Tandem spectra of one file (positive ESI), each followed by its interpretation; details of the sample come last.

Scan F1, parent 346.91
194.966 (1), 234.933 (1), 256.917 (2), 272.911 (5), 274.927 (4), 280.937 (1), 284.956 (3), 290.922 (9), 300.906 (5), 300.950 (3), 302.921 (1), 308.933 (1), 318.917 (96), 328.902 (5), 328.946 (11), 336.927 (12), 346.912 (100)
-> Likely inorganic or metal-containing ion. RT = 37 s

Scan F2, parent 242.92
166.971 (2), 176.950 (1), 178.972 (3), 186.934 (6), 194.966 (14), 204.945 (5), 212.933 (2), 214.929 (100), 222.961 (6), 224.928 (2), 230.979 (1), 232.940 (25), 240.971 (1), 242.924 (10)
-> Likely inorganic or metal-containing ion. RT = 37 s

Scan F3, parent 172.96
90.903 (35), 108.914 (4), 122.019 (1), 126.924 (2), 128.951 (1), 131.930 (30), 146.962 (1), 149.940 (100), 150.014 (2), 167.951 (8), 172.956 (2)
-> Likely inorganic or metal-containing ion. RT = 37 s

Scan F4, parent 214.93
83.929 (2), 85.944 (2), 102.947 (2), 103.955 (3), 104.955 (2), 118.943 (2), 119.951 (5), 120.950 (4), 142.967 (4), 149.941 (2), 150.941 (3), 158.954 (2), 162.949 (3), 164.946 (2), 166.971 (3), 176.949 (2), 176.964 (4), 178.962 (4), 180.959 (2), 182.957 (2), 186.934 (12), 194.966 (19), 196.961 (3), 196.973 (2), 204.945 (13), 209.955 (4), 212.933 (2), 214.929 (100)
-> Likely inorganic or metal-containing ion. A better scan would help confirm this. RT = 38 s

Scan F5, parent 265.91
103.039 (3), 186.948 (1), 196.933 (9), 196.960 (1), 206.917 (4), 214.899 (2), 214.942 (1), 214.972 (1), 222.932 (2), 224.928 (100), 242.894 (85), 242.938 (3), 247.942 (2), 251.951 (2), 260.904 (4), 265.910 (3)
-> Likely inorganic or metal-containing ion. RT = 38 s

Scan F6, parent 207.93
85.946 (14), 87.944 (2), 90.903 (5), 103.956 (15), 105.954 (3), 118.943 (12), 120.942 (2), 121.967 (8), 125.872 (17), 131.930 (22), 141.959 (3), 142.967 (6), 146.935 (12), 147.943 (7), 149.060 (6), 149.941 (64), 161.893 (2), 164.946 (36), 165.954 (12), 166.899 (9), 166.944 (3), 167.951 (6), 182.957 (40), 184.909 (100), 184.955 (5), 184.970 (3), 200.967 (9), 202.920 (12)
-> Likely inorganic or metal-containing ion. RT = 39 s

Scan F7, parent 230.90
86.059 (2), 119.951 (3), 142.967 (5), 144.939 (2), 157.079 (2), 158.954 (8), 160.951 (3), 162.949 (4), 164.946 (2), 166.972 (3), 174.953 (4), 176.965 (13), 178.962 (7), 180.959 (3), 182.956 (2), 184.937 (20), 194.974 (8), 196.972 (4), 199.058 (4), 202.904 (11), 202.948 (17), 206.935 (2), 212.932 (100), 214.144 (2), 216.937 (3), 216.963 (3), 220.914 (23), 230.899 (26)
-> Likely inorganic or metal-containing ion. RT = 40 s

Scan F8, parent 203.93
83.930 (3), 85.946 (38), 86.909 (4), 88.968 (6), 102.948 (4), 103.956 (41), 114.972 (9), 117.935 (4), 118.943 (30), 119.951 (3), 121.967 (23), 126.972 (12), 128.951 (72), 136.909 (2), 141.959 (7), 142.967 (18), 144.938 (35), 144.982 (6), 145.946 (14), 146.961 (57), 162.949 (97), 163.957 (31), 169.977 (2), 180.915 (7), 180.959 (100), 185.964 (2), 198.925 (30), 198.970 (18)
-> Likely inorganic or metal-containing ion. RT = 40 s

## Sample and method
Organism listed for the study: Pseudonitzschia
Instrument: Q-Exactive
Sample metadata: setting: coastal seawater site; material: coastal seawater dissolved organic matter; extract: unfiltered
Dataset: Pseudonitzschia Metabolomes
Tags: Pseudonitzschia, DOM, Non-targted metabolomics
